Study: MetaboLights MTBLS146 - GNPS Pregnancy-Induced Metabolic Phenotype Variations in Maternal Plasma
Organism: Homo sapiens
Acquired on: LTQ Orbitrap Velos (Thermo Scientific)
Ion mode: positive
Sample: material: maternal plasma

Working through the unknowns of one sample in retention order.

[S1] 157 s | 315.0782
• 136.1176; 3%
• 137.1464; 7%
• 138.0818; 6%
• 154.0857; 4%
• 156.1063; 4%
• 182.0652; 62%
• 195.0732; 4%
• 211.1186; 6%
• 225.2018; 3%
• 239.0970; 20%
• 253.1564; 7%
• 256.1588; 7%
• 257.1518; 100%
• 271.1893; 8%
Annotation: Best ion formula, uncertain: C10H16N2NaO8+. A better scan would help confirm this. Some main peaks are unassigned, so the spectrum may be mixed.

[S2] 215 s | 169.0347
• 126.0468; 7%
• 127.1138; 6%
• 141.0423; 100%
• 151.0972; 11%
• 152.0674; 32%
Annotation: Likely Uric acid, O=c1[nH]c(=O)c2[nH]c(O)nc2[nH]1 (C5H4N4O3, [M+H]+). A better scan would help confirm this. (p = 0.79).
Peak formulas, by exact mass: 141.0423 = C4H5N4O2+ (CO lost)
Ranked candidates for C5H4N4O3 [M+H]+: Uric acid, O=c1[nH]c(=O)c2[nH]c(O)nc2[nH]1: 0.79 | other: 0.21

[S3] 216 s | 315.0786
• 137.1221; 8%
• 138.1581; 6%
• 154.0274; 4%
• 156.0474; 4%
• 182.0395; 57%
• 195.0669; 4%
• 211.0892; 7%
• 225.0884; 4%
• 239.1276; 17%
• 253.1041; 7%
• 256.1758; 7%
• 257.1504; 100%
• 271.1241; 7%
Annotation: Best ion formula, uncertain: C10H16N2NaO8+. A better scan would help confirm this. Some main peaks are unassigned, so the spectrum may be mixed.

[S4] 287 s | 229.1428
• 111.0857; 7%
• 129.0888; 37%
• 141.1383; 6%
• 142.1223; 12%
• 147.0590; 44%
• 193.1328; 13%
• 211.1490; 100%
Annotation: Composition C12H21O4+; not identified further. A better scan would help confirm this. Some main peaks are unassigned, so the spectrum may be mixed.

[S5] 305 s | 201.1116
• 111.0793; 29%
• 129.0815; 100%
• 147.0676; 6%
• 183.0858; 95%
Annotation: Best ion formula, uncertain: C10H17O4+. A better scan would help confirm this. Some main peaks are unassigned, so the spectrum may be mixed.

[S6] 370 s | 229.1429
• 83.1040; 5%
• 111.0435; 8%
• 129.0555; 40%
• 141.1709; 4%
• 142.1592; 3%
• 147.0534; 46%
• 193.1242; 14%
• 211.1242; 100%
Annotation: Composition C12H21O4+; not identified further. A better scan would help confirm this. Some main peaks are unassigned, so the spectrum may be mixed.

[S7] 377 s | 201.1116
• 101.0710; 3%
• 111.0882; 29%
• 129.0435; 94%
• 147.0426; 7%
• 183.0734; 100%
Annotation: Best ion formula, uncertain: C10H17O4+. A better scan would help confirm this. Some main peaks are unassigned, so the spectrum may be mixed.

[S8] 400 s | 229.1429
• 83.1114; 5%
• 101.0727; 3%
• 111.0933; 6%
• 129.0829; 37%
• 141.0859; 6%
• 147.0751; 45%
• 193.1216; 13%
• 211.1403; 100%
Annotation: Composition C12H21O4+; not identified further. A better scan would help confirm this. Some main peaks are unassigned, so the spectrum may be mixed.

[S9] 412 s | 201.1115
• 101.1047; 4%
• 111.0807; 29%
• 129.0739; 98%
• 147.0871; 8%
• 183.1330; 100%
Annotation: Best ion formula, uncertain: C10H17O4+. A better scan would help confirm this. Some main peaks are unassigned, so the spectrum may be mixed.

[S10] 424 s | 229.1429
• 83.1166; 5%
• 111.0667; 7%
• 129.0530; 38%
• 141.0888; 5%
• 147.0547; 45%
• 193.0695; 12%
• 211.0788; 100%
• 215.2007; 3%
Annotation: Composition C12H21O4+; not identified further. A better scan would help confirm this. Some main peaks are unassigned, so the spectrum may be mixed.

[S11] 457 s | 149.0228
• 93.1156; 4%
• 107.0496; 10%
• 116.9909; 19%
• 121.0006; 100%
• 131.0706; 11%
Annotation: Best ion formula, uncertain: C8H5O3+. A better scan would help confirm this. Some main peaks are unassigned, so the spectrum may be mixed.

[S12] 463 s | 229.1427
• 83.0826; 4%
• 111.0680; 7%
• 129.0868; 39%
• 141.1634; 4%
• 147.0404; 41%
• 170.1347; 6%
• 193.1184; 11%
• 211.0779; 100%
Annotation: Best ion formula, uncertain: C12H21O4+. A better scan would help confirm this. Some main peaks are unassigned, so the spectrum may be mixed.

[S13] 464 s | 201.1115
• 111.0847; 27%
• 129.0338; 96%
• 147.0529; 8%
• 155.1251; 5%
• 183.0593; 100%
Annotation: Best ion formula, uncertain: C10H17O4+. A better scan would help confirm this. Some main peaks are unassigned, so the spectrum may be mixed.

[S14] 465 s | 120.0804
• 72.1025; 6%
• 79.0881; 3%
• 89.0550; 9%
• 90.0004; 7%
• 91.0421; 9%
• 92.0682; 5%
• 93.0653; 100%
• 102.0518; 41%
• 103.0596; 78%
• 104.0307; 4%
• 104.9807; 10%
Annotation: Best ion formula, uncertain: C8H10N+. A better scan would help confirm this. Some main peaks are unassigned, so the spectrum may be mixed.

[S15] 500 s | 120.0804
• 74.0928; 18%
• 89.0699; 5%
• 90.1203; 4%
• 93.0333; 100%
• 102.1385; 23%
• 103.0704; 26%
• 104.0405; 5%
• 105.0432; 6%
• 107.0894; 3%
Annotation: Best ion formula, uncertain: C8H10N+. A better scan would help confirm this. Some main peaks are unassigned, so the spectrum may be mixed.

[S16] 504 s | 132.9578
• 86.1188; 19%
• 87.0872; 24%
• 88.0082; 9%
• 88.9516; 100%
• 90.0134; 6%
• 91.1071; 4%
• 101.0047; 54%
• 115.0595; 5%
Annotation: Reads as inorganic or metal-containing ion. A better scan would help confirm this. (p = 0.67)
